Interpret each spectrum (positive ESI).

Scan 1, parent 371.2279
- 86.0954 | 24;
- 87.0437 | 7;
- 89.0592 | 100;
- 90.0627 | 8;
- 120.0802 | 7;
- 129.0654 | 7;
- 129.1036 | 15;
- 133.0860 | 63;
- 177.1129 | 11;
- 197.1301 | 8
Fragments with one fitting formula: 133.0860 C6H13O3+, 89.0592 C4H9O2+, 86.0954 C5H12N+. No confident formula. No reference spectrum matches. tR 2.8 min.

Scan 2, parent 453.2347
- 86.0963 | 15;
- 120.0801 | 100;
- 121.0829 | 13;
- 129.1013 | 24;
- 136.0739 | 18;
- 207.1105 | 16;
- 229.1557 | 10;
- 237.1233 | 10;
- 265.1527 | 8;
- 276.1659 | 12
C21H33N4O7+; most likely C21H32N4O7 as [M+H]+. No structure assigned. This scan alone may not settle the call. (p = 0.92). tR 2.8 min.
Chance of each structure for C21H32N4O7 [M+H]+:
CC(C)C(NC(=O)C(Cc1ccccc1)NC(=O)C(CO)NC(=O)C(N)C(C)O)C(=O)O (in silico) 19%
something else 81%

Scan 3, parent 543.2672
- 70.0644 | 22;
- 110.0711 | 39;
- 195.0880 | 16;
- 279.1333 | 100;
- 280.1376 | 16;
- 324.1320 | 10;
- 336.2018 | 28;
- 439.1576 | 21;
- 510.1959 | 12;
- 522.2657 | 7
Fragments with one fitting formula: 70.0644 C4H8N+. No confident formula. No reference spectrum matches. tR 2.9 min.

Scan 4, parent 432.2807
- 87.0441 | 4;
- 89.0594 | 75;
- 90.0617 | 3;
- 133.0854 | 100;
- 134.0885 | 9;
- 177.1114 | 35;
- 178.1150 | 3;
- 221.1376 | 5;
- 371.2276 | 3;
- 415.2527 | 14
Neutral losses: NH3 to 415.2527. Likely Nonaethylene glycol, OCCOCCOCCOCCOCCOCCOCCOCCOCCO (C18H38O10, [M+NH4]+). (p = 0.88). tR 2.9 min.
Chance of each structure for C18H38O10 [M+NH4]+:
Nonaethylene glycol, OCCOCCOCCOCCOCCOCCOCCOCCOCCO 88%
something else 12%

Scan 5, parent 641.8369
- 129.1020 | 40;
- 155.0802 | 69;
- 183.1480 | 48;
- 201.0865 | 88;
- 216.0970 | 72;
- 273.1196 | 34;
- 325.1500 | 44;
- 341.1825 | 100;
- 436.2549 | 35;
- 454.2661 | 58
Fragments with one fitting formula: 129.1020 C6H13N2O+. No confident formula. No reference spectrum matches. tR 3.0 min.

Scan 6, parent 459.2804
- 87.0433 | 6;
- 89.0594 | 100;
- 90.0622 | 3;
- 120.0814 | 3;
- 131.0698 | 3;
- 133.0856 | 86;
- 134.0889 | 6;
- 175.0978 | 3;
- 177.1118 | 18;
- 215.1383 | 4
Main product ions: 177.1118 C8H17O4+, 133.0856 C6H13O3+, 89.0594 C4H9O2+. Likely decaethylene glycol, OCCOCCOCCOCCOCCOCCOCCOCCOCCOCCO (C20H42O11, [M+H]+). (p = 0.90). tR 3.1 min.
Chance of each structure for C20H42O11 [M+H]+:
decaethylene glycol, OCCOCCOCCOCCOCCOCCOCCOCCOCCOCCO 90%
something else 10%

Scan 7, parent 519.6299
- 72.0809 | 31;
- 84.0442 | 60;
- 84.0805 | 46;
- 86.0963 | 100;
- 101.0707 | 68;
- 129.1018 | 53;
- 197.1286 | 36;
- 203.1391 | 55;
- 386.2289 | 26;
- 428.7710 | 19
Fragments with one fitting formula: 101.0707 C4H9N2O+, 86.0963 C5H12N+, 84.0442 C4H6NO+. No confident formula. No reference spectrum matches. tR 3.1 min.

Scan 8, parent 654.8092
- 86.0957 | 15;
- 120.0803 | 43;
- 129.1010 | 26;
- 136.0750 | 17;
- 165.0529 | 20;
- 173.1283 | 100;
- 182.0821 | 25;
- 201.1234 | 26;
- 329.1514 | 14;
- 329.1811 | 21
Fragments with one fitting formula: 120.0803 C8H10N+, 86.0957 C5H12N+. No confident formula. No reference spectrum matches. tR 3.1 min.

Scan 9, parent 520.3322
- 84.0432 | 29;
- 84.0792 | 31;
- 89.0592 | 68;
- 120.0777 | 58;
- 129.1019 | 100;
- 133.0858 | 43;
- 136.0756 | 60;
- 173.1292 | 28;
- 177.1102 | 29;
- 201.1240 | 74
The ion is C22H50NO12+. This scan alone may not settle the call. Much of the strong signal is not assigned to this ion. tR 3.3 min.

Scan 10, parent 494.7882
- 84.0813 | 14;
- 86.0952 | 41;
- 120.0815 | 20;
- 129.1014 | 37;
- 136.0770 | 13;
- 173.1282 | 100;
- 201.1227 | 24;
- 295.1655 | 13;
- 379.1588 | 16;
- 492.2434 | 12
Fragments with one fitting formula: 84.0813 C5H10N+. No confident formula. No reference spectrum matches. tR 3.3 min.

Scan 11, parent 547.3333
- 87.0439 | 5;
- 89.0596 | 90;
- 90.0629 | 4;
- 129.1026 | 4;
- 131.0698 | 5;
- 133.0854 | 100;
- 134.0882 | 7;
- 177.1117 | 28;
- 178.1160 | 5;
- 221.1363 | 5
Tentatively dodecaethylene glycol, OCCOCCOCCOCCOCCOCCOCCOCCOCCOCCOCCOCCO (C24H50O13, [M+H]+). Likely class: Organooxygen compounds. (p = 0.69). tR 3.3 min.
Chance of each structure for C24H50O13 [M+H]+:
dodecaethylene glycol, OCCOCCOCCOCCOCCOCCOCCOCCOCCOCCOCCOCCO 69%
something else 31%

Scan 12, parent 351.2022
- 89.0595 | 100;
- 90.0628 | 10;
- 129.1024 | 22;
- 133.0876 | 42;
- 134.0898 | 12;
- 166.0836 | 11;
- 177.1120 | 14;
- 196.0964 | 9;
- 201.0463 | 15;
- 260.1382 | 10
Fragments with one fitting formula: 129.1024 C6H13N2O+, 89.0595 C4H9O2+. Tentative formulas, best first: C17H27N4O4+, score 0.40. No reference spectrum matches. tR 3.6 min.

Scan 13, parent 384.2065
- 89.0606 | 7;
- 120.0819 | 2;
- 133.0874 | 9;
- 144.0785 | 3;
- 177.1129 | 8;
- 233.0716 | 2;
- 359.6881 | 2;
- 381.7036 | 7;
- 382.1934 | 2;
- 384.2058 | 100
Ion formula probably C23H27N3NaO+. This scan alone may not settle the call. tR 3.6 min.

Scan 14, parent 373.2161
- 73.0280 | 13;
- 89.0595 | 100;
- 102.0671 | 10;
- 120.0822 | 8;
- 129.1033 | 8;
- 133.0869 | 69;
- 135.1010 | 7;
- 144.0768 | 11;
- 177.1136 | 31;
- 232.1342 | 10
Fragments with one fitting formula: 135.1010 C6H15O3+, 89.0595 C4H9O2+, 73.0280 C3H5O2+. No confident formula. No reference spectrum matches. tR 3.6 min.

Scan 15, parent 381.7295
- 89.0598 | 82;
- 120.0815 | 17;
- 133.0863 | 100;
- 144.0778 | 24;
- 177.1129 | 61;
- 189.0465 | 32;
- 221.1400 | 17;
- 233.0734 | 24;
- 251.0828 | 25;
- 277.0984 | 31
Fragments with one fitting formula: 133.0863 C6H13O3+, 89.0598 C4H9O2+. No confident formula. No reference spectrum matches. tR 3.6 min.

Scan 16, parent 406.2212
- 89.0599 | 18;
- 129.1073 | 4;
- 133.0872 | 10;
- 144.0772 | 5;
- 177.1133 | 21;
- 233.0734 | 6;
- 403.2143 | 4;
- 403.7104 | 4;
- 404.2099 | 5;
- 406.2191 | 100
Fragments with one fitting formula: 89.0599 C4H9O2+. No confident formula. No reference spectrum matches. tR 3.7 min.

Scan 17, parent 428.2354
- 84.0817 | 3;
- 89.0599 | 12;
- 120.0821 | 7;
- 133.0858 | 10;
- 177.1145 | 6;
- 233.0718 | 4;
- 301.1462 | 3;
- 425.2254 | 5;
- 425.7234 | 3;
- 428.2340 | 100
Fragments with one fitting formula: 133.0858 C6H13O3+, 89.0599 C4H9O2+. No confident formula. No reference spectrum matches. tR 3.7 min.

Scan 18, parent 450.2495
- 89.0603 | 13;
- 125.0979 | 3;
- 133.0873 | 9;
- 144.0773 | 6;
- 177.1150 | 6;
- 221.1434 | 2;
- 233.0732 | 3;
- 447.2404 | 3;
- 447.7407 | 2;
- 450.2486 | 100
Fragments with one fitting formula: 89.0603 C4H9O2+. No confident formula. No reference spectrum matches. tR 3.8 min.

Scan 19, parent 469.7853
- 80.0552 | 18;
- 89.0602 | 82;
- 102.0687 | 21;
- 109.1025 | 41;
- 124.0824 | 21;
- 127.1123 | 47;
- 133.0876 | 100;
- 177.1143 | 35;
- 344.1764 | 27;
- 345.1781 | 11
Fragments with one fitting formula: 89.0602 C4H9O2+. No confident formula. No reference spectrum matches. tR 3.9 min.

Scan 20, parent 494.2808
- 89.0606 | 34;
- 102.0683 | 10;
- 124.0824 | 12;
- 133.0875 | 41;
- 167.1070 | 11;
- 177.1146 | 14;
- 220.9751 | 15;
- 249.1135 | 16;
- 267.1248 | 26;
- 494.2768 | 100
Fragments with one fitting formula: 167.1070 C10H15O2+. No confident formula. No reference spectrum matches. tR 3.9 min.

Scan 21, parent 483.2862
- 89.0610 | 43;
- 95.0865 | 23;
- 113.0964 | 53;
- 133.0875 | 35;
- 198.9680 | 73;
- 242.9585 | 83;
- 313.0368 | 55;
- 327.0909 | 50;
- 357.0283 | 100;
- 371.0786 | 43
Fragments with one fitting formula: 113.0964 C7H13O+. No confident formula. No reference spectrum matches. tR 3.9 min.

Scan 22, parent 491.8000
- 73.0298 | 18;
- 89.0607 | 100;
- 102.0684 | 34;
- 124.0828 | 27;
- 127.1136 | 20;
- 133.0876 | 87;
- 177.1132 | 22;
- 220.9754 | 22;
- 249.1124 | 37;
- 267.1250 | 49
No confident formula. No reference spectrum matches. tR 3.9 min.

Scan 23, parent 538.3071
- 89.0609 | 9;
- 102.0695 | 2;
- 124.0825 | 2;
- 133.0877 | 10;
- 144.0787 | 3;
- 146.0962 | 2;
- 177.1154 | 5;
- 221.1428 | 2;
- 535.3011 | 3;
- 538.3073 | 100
Fragments with one fitting formula: 146.0962 C10H12N+. No confident formula. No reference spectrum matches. tR 4.0 min.

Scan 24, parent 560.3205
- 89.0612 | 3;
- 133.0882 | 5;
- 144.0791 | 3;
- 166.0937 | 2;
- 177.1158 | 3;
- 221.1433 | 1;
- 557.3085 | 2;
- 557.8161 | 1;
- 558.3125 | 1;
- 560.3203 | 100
Ion formula probably C29H47NNaO8+. This ion alone may not settle the call. tR 4.0 min.

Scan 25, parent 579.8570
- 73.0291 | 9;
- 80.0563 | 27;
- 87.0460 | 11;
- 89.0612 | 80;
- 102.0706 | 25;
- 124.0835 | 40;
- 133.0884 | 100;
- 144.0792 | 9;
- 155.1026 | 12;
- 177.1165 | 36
No confident formula. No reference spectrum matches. tR 4.1 min.

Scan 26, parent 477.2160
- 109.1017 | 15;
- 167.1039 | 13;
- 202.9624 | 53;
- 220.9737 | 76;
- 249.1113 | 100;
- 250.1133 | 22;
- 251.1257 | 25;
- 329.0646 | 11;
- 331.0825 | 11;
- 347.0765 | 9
Fragments with one fitting formula: 109.1017 C8H13+. No confident formula. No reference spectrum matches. tR 4.4 min.

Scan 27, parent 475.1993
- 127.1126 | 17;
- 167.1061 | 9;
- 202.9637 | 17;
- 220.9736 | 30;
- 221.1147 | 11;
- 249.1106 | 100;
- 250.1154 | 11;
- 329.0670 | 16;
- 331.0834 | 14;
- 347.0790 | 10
Fragment formulas: 329.0670 C12H18NaO7S+, 249.1106 C14H17O4+, 221.1147 C11H18NaO3+, 220.9736 C6H5O7S+. Ion formula probably C20H36NaO9S+. (p = 0.76). tR 4.4 min.

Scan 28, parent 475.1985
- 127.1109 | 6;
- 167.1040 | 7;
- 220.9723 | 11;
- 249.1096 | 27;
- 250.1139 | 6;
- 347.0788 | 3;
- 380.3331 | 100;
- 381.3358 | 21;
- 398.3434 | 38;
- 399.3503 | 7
Ion formula probably C20H36NaO9S+. This scan alone may not settle the call. Much of the strong signal is not assigned to this ion. tR 4.4 min.

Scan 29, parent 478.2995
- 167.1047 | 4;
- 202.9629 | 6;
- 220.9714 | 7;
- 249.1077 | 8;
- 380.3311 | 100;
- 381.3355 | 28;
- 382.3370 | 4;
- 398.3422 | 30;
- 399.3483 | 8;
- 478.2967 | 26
Neutral losses: SO3 to 398.3422. Ion formula probably C27H44NO4S+. (p = 0.63). tR 4.4 min.

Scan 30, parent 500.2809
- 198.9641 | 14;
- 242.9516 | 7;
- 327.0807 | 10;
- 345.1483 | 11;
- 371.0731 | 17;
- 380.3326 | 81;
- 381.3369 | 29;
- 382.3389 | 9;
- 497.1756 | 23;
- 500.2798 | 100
Ion formula probably C27H43NNaO4S+. tR 4.4 min.

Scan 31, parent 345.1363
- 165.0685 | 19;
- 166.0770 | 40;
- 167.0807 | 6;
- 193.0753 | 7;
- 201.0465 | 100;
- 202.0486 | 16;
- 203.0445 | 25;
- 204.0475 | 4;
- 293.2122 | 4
Assigned ions: 201.0465 C13H10Cl+, 193.0753 C13H9N2+, 165.0685 C13H9+. Likely De(carboxymethoxy) cetirizine acetic acid, O=C(O)CN1CCN(C(c2ccccc2)c2ccc(Cl)cc2)CC1 (C19H21ClN2O2, [M+H]+). (p = 0.78). tR 4.5 min.
Chance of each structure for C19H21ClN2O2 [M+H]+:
De(carboxymethoxy) cetirizine acetic acid, O=C(O)CN1CCN(C(c2ccccc2)c2ccc(Cl)cc2)CC1 78%
something else 22%

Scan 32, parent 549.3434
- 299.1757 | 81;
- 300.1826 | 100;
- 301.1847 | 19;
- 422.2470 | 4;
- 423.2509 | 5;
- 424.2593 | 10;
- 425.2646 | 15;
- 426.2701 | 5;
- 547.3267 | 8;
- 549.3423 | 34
C32H45N4O4+; most likely C32H44N4O4 as [M+H]+. No structure assigned. This scan alone may not settle the call. (p = 0.87). tR 4.6 min.

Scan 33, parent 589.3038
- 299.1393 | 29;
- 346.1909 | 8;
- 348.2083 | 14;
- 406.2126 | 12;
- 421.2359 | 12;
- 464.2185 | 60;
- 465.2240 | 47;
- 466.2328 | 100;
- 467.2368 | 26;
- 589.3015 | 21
Assigned ions: 466.2328 C26H32N3O5+, 346.1909 C22H24N3O+, 299.1393 C17H19N2O3+. C33H41N4O6+; most likely C33H40N4O6 as [M+H]+. No structure assigned. (p = 0.86). tR 4.6 min.
Chance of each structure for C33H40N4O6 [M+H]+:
CC=C1C(=CC2=NC(=Cc3[nH]c(CC4NC(=O)C(CC)=C4C)c(C)c3CCC(=O)O)C(CCC(=O)O)=C2C)NC(=O)C1C (in silico) 13%
something else 87%

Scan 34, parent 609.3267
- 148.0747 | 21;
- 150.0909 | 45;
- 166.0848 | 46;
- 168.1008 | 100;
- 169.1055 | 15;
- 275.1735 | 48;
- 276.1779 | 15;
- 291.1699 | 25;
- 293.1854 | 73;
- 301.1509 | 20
Main product ions: 293.1854 C16H25N2O3+, 275.1735 C16H23N2O2+, 168.1008 C9H14NO2+, 150.0909 C9H12NO+. C33H45N4O7+; most likely C33H44N4O7 as [M+H]+. No structure assigned. (p = 0.86). tR 4.8 min.
Chance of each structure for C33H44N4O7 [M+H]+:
CCC1=C(C)C(Cc2[nH]c(Cc3[nH]c(CC4NC(=O)C(C)=C4CCO)c(C)c3CCC(=O)O)c(CCC(=O)O)c2C)NC1=O 10%
something else 90%

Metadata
Organism: Homo sapiens
Mass spectrometer: maXis
Preparation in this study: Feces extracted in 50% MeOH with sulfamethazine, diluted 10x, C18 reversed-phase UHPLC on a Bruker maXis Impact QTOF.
Run details: material: feces; clinical group: HIV infection with opioid and methamphetamine addiction; treatment: no buffer; method: C18 RP-UHPLC, Bruker maXis Impact; extract: 50% methanol
Title: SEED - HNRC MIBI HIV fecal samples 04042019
